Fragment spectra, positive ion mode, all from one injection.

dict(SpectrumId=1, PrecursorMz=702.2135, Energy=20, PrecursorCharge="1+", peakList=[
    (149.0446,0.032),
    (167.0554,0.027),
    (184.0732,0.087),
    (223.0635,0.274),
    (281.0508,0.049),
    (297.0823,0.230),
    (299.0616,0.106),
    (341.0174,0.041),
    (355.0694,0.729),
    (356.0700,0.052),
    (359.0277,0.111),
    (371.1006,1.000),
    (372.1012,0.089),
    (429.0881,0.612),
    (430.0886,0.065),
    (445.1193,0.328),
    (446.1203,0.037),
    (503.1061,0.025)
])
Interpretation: Reads as siloxane background ion. Estimated probability 0.95. It comes off at 15.1 min.

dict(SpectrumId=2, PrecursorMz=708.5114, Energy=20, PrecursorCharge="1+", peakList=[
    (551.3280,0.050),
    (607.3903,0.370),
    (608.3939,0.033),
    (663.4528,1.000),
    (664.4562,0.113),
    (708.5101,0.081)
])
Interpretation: Losses from the precursor: C2H7N to 663.4528. Candidate ion formulas, none certain: C44H71NO4P+, score 0.26. It comes off at 15.1 min.

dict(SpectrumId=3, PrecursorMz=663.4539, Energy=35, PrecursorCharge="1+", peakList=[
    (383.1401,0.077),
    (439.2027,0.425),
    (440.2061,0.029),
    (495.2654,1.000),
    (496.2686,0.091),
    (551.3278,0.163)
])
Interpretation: Likely Tris(2,4-di-tert-butylphenyl)phosphate, CC(C)(C)c1ccc(OP(=O)(Oc2ccc(C(C)(C)C)cc2C(C)(C)C)Oc2ccc(C(C)(C)C)cc2C(C)(C)C)c(C(C)(C)C)c1 (C42H63O4P, [M+H]+). Likely class: Organic phosphoric acids and derivatives. Estimated probability 0.82. It comes off at 15.1 min.
Annotated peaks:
- 383.1401 = C22H24O4P+
- 439.2027 = C26H32O4P+
- 495.2654 = C30H40O4P+ loss of C12H24
- 551.3278 = C34H48O4P+ loss of C8H16
Ranked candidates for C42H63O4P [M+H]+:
- 82% Tris(2,4-di-tert-butylphenyl)phosphate, CC(C)(C)c1ccc(OP(=O)(Oc2ccc(C(C)(C)C)cc2C(C)(C)C)Oc2ccc(C(C)(C)C)cc2C(C)(C)C)c(C(C)(C)C)c1
- 18% none of these

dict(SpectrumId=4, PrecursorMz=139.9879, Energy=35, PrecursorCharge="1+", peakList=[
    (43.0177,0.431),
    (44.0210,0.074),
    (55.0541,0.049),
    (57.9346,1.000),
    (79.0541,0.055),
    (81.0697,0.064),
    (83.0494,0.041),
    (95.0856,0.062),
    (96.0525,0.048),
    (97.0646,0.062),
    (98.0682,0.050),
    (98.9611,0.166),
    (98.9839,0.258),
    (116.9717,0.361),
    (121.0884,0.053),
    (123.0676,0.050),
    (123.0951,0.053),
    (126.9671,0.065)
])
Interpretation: Reads as inorganic or metal-containing ion. This scan alone may not settle the call. Estimated probability 0.78. It comes off at 15.1 min.

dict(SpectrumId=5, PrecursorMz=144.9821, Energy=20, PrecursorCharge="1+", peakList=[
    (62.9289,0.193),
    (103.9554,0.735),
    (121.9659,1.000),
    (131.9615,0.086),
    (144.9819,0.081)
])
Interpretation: Reads as inorganic or metal-containing ion. Estimated probability 0.80. It comes off at 15.2 min.

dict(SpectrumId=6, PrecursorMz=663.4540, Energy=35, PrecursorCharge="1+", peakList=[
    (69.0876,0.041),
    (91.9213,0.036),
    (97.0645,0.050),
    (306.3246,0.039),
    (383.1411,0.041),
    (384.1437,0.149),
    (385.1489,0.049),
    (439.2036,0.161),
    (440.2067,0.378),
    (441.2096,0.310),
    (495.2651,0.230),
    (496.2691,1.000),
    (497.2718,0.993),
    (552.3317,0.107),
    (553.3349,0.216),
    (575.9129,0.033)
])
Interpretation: Tentative composition C42H64O4P+. It comes off at 15.2 min.

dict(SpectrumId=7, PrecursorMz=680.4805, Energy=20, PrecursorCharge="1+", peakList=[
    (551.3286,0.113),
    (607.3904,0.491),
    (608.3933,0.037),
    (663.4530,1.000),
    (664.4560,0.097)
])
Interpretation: Likely Tris(2,4-di-tert-butylphenyl)phosphate, CC(C)(C)c1ccc(OP(=O)(Oc2ccc(C(C)(C)C)cc2C(C)(C)C)Oc2ccc(C(C)(C)C)cc2C(C)(C)C)c(C(C)(C)C)c1 (C42H63O4P, [M+NH4]+). Likely class: Organic phosphoric acids and derivatives. Another ion of the same compound would help confirm this. Estimated probability 0.76. It comes off at 15.2 min.
Annotated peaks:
- 551.3286 = C34H48O4P+ loss of C8H19N
- 607.3904 = C38H56O4P+ loss of C4H11N
- 663.4530 = C42H64O4P+ loss of NH3

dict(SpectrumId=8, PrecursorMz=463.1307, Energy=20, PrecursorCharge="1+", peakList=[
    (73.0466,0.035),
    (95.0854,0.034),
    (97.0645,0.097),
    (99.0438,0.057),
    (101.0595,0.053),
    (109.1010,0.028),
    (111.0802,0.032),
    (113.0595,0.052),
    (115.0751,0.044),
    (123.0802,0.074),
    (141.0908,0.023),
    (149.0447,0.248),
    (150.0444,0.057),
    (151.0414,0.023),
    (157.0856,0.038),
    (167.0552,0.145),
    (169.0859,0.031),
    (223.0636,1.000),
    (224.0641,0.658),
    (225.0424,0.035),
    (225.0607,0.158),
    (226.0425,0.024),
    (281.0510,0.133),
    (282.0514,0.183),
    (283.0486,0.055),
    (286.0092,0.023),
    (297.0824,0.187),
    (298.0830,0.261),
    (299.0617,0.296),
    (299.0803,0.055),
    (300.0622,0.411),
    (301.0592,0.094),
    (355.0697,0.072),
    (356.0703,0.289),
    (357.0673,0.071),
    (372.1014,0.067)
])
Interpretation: By mass alone: 123.0802 C8H11O+, 113.0595 C6H9O2+, 101.0595 C5H9O2+, 99.0438 C5H7O2+, 97.0645 C6H9O+. It comes off at 15.2 min.

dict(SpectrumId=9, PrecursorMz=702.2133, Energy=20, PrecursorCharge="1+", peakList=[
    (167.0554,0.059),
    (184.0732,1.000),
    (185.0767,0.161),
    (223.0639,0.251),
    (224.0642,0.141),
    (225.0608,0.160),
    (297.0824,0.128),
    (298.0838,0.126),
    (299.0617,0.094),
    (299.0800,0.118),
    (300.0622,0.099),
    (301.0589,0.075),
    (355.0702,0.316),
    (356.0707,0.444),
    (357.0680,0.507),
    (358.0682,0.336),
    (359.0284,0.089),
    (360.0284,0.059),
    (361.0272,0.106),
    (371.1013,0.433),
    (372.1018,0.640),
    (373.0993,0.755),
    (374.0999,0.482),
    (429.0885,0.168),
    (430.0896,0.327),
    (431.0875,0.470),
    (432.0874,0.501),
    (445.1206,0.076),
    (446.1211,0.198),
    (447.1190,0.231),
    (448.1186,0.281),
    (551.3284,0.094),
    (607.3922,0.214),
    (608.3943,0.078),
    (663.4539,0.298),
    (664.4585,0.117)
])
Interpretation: Reads as siloxane background ion. This scan alone may not settle the call. Estimated probability 0.93. It comes off at 15.2 min.

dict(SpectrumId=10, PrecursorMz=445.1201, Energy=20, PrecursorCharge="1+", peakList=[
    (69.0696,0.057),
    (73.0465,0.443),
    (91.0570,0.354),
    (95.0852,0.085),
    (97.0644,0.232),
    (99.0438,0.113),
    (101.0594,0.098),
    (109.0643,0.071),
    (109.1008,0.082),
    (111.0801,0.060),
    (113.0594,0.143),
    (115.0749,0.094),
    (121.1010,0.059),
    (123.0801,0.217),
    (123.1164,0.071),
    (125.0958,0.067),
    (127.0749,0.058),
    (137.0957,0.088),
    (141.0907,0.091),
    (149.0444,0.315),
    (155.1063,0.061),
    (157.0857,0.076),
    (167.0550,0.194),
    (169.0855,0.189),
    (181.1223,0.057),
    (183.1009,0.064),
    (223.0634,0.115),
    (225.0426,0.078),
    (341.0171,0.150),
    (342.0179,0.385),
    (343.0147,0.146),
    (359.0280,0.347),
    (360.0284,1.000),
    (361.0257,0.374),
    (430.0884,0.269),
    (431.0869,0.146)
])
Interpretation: Tentative composition C23H20F3N2O2S+. Another ion of the same compound would help confirm this. Estimated probability 0.77. It comes off at 15.2 min.
Annotated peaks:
- 69.0696 = C5H9+
- 91.0570 = C4H11S+
- 95.0852 = C7H11+
- 97.0644 = C6H9O+
- 99.0438 = C5H7O2+
- 101.0594 = C5H9O2+
- 109.0643 = C7H9O+
- 109.1008 = C8H13+
- 111.0801 = C7H11O+
- 113.0594 = C6H9O2+
- 115.0749 = C6H11O2+
- 121.1010 = C9H13+
- 123.0801 = C8H11O+
- 123.1164 = C9H15+
- 125.0958 = C8H13O+
- 127.0749 = C7H11O2+
- 137.0957 = C9H13O+
- 141.0907 = C8H13O2+
- 155.1063 = C9H15O2+
- 181.1223 = C11H17O2+
- 342.0179 = C18H7F3NOS+ loss of C5H13NO
- 343.0147 = C17H6F3N2OS+ loss of C6H14O
- 360.0284 = C18H9F3NO2S+ loss of C5H11N

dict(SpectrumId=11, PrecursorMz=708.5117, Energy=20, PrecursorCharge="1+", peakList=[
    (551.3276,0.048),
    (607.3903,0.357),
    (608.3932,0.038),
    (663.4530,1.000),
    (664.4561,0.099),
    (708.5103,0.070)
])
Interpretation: Losses from the precursor: C2H7N to 663.4530. Candidate ion formulas, none certain: C44H71NO4P+, score 0.29. It comes off at 15.2 min.

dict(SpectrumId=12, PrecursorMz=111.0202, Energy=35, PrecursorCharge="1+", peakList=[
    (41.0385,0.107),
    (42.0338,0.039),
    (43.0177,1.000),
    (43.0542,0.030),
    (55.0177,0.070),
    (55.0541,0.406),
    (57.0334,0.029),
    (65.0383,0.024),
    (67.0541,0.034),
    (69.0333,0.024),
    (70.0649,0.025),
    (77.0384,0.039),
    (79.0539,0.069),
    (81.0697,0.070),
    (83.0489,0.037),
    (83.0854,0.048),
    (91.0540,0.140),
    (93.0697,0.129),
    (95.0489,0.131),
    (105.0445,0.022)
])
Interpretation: By mass alone: 55.0177 C3H3O+, 43.0177 C2H3O+. It comes off at 15.2 min.

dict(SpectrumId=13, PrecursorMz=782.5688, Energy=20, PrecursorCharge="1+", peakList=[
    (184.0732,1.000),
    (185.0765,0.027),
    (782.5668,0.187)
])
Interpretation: Likely formula C44H80NO8P ([M+H]+, ion C44H81NO8P+). Likely class: Glycerophospholipids. Estimated probability 0.85. It comes off at 15.2 min.
Annotated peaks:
- 184.0732 = C5H15NO4P+
- 782.5668 = C44H81NO8P+ precursor

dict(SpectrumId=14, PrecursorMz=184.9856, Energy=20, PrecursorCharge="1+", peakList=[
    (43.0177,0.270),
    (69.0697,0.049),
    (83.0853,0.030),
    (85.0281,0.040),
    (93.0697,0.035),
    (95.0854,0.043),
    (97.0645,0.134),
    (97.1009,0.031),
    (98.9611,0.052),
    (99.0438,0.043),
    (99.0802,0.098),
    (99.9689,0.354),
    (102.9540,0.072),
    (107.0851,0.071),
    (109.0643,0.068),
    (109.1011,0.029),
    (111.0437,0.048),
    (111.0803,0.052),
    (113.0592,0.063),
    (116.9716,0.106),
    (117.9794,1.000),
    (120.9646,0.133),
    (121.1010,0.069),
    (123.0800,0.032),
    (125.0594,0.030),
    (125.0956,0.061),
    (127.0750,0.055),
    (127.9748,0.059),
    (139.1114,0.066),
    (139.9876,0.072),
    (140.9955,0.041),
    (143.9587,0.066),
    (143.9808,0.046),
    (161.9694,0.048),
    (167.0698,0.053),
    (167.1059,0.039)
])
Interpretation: Reads as inorganic or metal-containing ion. This scan alone may not settle the call. Estimated probability 0.78. It comes off at 15.2 min.

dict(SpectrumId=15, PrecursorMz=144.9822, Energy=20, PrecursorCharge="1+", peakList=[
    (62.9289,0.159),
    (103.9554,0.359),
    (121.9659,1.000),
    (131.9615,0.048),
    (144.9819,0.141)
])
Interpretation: Reads as inorganic or metal-containing ion. Estimated probability 0.80. It comes off at 15.2 min.

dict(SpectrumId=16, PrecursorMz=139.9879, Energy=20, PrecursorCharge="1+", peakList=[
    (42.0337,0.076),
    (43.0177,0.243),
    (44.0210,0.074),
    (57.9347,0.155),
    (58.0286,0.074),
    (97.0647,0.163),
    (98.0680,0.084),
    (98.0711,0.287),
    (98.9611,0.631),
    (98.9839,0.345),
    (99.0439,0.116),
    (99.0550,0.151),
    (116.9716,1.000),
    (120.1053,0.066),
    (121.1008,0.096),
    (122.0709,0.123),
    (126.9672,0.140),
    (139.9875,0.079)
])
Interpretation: Reads as inorganic or metal-containing ion. Estimated probability 0.80. It comes off at 15.2 min.

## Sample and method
Organism or sample type: Homo sapiens
Acquired on: Thermo Orbitrap Fusion Lumos Tribrid
Run details: health: leukemia, short-term responder to CD19 CAR T therapy; method: reversed-phase positive mode; treatment: untreated control; material: CAR-T cells; outcome: Short term responders
Title: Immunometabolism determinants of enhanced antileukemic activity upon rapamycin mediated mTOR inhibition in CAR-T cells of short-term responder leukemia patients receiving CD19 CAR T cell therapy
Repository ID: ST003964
